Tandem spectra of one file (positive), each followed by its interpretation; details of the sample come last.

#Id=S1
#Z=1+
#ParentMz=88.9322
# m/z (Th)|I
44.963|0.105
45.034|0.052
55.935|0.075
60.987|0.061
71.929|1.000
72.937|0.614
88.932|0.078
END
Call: Reads as inorganic or metal-containing ion.

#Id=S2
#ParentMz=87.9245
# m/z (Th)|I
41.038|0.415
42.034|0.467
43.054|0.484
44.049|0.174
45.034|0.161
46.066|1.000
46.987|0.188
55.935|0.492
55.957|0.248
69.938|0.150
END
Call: No confident formula. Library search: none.

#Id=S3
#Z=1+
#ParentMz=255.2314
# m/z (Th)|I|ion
43.054|0.249|C3H7+
55.054|0.603|C4H7+
57.071|0.469|
69.070|1.000|C5H9+
81.070|0.339|C6H9+
83.085|0.432|C6H11+
97.065|0.186|C6H9O+
109.101|0.533|C8H13+
123.113|0.239|
135.117|0.188|C10H15+
END
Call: Ion formula C16H31O2+; adduct and structure open.

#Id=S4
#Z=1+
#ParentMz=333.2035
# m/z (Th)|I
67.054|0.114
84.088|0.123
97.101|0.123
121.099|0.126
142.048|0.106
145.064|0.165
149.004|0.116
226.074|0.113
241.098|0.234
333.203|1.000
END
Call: Small ions: 97.101 C7H13+, 67.054 C5H7+. No confident formula. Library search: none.

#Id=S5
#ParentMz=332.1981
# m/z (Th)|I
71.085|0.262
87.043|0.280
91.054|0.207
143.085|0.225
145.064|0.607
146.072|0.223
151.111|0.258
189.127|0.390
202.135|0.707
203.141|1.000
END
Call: Small ions: 151.111 C10H15O+, 143.085 C11H11+, 91.054 C7H7+, 87.043 C4H7O2+, 71.085 C5H11+. Possible markers: 91.054 (benzyl or tropylium). No confident formula. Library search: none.

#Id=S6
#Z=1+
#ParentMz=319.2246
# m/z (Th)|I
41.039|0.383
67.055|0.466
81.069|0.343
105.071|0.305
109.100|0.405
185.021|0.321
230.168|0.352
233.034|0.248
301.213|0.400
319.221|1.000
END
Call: Mass differences fit H2O to 301.213. Small ions: 109.100 C8H13+, 81.069 C6H9+, 67.055 C5H7+, 41.039 C3H5+. No confident formula. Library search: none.

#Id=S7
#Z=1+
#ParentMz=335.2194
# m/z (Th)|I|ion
91.054|0.065|C7H7+
98.987|0.045|
105.067|0.154|
107.085|0.047|C8H11+
157.121|0.059|C9H17O2+
173.131|0.134|C13H17+
189.164|0.047|C14H21+
229.156|0.055|C14H22NaO+
235.202|0.055|C14H28NaO+
335.219|1.000|C18H32NaO4+ (precursor)
END
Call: Tentative composition C18H32NaO4+.

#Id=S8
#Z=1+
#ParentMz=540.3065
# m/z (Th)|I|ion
81.070|0.032|
86.096|0.216|C5H12N+
104.107|0.071|C5H14NO+
146.981|0.742|C2H5NaO4P+
335.254|0.113|C19H36NaO3+
336.258|0.022|
357.239|0.096|
481.231|1.000|C23H39NaO7P+ (loss of C3H9N)
482.236|0.141|
540.304|0.964|C26H48NNaO7P+ (precursor)
END
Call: A weak lead: LPC 18:3, C26H48NO7P, [M+Na]+.

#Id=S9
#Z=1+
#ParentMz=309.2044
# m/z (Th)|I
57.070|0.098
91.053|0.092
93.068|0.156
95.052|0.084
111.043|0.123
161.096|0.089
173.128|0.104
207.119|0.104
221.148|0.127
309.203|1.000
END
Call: Small ions: 173.128 C8H17N2O2+, 57.070 C4H9+. No confident formula. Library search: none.

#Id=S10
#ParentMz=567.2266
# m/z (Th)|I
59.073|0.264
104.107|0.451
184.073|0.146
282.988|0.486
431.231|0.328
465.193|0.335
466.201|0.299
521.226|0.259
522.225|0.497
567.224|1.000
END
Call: Small ions: 104.107 C5H14NO+. Possible markers: 104.107 (choline). No confident formula. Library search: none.

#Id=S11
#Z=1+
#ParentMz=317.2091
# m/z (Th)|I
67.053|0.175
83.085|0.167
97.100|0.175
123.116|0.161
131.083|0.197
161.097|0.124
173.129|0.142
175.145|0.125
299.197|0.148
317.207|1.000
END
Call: Tentative composition C18H30NaO3+.

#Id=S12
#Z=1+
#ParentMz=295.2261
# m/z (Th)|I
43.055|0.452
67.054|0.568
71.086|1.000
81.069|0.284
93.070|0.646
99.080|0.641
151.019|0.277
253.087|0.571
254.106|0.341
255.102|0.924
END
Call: Ion formula C18H31O3+; adduct and structure open.

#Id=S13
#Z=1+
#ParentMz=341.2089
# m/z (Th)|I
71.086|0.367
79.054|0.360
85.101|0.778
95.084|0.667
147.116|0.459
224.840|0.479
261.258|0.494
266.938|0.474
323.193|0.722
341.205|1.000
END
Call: Small ions: 85.101 C6H13+, 79.054 C6H7+, 71.086 C5H11+. No confident formula. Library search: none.

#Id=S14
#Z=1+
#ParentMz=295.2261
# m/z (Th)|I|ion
67.054|0.541|C5H7+
69.069|0.656|C5H9+
81.070|0.841|C6H9+
85.028|0.615|C4H5O2+
95.086|0.834|C7H11+
109.101|0.878|C8H13+
111.080|0.527|C7H11O+
125.094|0.409|
167.105|1.000|
295.225|0.455|C18H31O3+ (precursor)
END
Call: Ion formula C18H31O3+; adduct and structure open.

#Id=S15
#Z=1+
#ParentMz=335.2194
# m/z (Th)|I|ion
57.035|0.163|
69.070|0.201|C5H9+
81.070|0.265|C6H9+
93.068|0.149|
95.085|0.533|C7H11+
107.085|0.283|C8H11+
170.994|0.195|
247.128|0.218|
317.176|0.346|
335.218|1.000|C18H32NaO4+ (precursor)
END
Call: Tentative composition C18H32NaO4+.

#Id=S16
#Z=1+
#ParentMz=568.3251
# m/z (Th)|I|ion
59.073|0.223|
86.096|0.085|C5H12N+
104.107|0.837|C5H14NO+
184.073|0.886|C5H15NO4P+
256.094|0.068|C8H19NO6P+
312.120|0.146|C11H23NO7P+
368.181|0.072|C15H31NO7P+
405.227|0.101|C23H33O6+
423.236|1.000|C23H35O7+
424.239|0.103|
END
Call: A weak lead: PC 18:1;O2, C26H50NO10P, [M+H]+.

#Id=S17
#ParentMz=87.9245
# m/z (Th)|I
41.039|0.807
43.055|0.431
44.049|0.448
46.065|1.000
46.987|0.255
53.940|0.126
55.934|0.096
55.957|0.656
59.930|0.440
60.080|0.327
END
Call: Mass differences fit CO to 59.930. No confident formula. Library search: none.

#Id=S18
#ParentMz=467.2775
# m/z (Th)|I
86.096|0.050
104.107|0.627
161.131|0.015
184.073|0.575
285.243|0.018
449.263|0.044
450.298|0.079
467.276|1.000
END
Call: Small ions: 104.107 C5H14NO+, 86.096 C5H12N+. Possible markers: 104.107 (choline). No confident formula. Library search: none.

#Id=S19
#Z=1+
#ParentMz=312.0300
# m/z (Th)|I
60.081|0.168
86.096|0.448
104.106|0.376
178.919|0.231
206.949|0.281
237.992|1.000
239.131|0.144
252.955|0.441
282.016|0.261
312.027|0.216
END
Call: Mass differences fit C3H9N to 252.955. Small ions: 104.106 C5H14NO+, 86.096 C5H12N+, 60.081 C3H10N+. Possible markers: 104.106 (choline). No confident formula. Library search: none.

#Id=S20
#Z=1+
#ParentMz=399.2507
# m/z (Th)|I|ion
45.034|1.000|C2H5O+
55.055|0.108|C4H7+
57.070|0.454|C4H9+ (piece *CCCC)
59.049|0.062|C3H7O+
83.086|0.127|C6H11+
98.984|0.046|H4O4P+
101.096|0.269|C6H13O+ (piece *CCOCCCC)
143.011|0.051|
199.072|0.312|C6H16O5P+
299.161|0.059|C12H28O6P+ (piece *OP(=O)(OCCOCCCC)OCCOCCCC)
END
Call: [M+H]+ of C18H39O7P, probably Tri(butoxyethyl)phosphate, CCCCOCCOP(=O)(OCCOCCCC)OCCOCCCC. Class: Organic phosphoric acids and derivatives.
Possible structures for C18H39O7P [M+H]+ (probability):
  Tri(butoxyethyl)phosphate, CCCCOCCOP(=O)(OCCOCCCC)OCCOCCCC 0.86
  tris[2-(2-methylpropoxy)ethyl] phosphate, CC(C)COCCOP(=O)(OCCOCC(C)C)OCCOCC(C)C 0.05
  other 0.09

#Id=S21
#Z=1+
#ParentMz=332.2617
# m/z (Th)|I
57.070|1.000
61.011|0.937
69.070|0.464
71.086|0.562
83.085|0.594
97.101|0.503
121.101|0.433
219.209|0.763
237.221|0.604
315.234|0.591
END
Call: Mass differences fit NH3 to 315.234. Small ions: 121.101 C9H13+, 97.101 C7H13+, 83.085 C6H11+, 71.086 C5H11+, 57.070 C4H9+. No confident formula. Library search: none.

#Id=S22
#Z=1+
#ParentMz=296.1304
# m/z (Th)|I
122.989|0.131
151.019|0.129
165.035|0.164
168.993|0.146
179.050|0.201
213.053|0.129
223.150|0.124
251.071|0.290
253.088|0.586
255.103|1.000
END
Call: Likely iron adduct ion: FeC14H26NO2+.

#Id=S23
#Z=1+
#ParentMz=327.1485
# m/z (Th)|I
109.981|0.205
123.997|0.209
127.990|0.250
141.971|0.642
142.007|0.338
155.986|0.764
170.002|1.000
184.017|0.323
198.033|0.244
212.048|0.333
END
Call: Likely iron adduct ion: FeC15H29NO3+.

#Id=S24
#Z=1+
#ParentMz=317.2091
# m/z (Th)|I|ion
69.069|0.106|C5H9+
81.069|0.197|C6H9+
105.069|0.106|C8H9+
107.049|0.122|C7H7O+
129.069|0.100|C10H9+
143.081|0.114|
145.098|0.145|
163.145|0.107|
215.179|0.121|C16H23+
317.207|1.000|C18H30NaO3+ (precursor)
END
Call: Tentative composition C18H30NaO3+. This spectrum alone may not be enough to confirm it.

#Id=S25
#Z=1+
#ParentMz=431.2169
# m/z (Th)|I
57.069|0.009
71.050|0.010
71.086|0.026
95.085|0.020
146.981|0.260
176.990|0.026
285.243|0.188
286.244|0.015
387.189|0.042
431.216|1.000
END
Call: Formula candidates: C19H37NaO7P+ (65% of fragment height). Top candidate: [M+Na]+ of C19H37O7P. Under C19H37NaO7P+: fragment formulas: 387.189 C17H33NaO6P+, 285.243 C17H33O3+, 146.981 C2H5NaO4P+, 95.085 C7H11+, 71.086 C5H11+. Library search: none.

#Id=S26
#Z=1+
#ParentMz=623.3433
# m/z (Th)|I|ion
157.085|0.059|C8H13O3+
255.210|1.000|C19H27+
273.221|0.570|C19H29O+
411.289|0.191|C27H39O3+
429.300|0.388|C27H41O4+
431.239|0.061|
447.308|0.257|C27H43O5+
449.251|0.868|C25H37O7+
450.254|0.078|
623.339|0.309|C33H51O11+ (precursor)
END
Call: Likely formula C33H50O11 ([M+H]+, ion C33H51O11+). Class: Steroids and steroid derivatives.
Possible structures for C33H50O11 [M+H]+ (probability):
  CC1C2C(CC3C4CCC5CC(OC6OC(C(=O)O)C(O)C(O)C6O)CCC5(C)C4CCC32C)OC12CCC(C(=O)O)CO2 (in silico) 0.12
  other 0.88

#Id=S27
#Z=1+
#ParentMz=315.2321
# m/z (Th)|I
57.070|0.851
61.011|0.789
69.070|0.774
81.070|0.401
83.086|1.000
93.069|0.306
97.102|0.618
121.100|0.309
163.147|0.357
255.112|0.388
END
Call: Small ions: 163.147 C12H19+, 121.100 C9H13+, 93.069 C7H9+, 83.086 C6H11+, 81.070 C6H9+, 69.070 C5H9+, 57.070 C4H9+. No confident formula. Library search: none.

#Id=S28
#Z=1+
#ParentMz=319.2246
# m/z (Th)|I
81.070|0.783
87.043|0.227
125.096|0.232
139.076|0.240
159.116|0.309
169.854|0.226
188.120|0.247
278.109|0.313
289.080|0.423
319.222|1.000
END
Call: Small ions: 159.116 C12H15+, 125.096 C8H13O+, 81.070 C6H9+. No confident formula. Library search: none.

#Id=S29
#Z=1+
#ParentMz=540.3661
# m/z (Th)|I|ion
60.082|0.018|
101.113|0.015|
104.107|0.612|C5H14NO+
125.000|0.039|C2H6O4P+
184.072|0.460|C5H15NO4P+
258.109|0.025|C8H21NO6P+
284.050|0.013|
522.353|0.126|C26H53NO7P+ (loss of H2O)
523.358|0.028|
540.364|1.000|C26H55NO8P+ (precursor)
END
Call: Likely formula C26H54NO8P ([M+H]+, ion C26H55NO8P+).

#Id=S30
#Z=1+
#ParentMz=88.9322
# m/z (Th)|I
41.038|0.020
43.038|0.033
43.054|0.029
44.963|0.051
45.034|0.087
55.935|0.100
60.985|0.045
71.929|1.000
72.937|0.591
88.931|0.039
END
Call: Reads as inorganic or metal-containing ion.

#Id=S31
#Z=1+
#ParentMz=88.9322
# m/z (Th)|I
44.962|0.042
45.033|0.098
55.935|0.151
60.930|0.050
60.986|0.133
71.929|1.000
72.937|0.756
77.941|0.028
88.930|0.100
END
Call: Reads as inorganic or metal-containing ion.

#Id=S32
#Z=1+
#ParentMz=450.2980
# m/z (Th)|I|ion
86.096|0.207|C5H12N+
104.106|0.019|C5H14NO+
124.999|0.027|C2H6O4P+
187.068|0.019|
230.163|0.020|
255.230|0.024|C16H31O2+
281.063|0.029|
322.808|0.020|
391.223|0.105|C19H36O6P+ (loss of C3H9N)
450.296|1.000|C22H45NO6P+ (precursor)
END
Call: A weak lead: LPC 14:0, C22H46NO7P, [M+H-H2O]+.

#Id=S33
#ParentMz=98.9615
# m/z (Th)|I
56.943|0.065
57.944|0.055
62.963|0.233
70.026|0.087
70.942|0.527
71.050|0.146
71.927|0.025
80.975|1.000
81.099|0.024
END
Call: Reads as inorganic or metal-containing ion.

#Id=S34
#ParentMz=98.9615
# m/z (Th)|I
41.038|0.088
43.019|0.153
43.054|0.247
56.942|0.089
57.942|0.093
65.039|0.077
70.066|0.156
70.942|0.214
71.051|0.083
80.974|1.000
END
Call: Reads as inorganic or metal-containing ion.

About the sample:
Organism or sample type: Homo sapiens
Mass spectrometer: 6545 Q-TOF LC/MS
Title: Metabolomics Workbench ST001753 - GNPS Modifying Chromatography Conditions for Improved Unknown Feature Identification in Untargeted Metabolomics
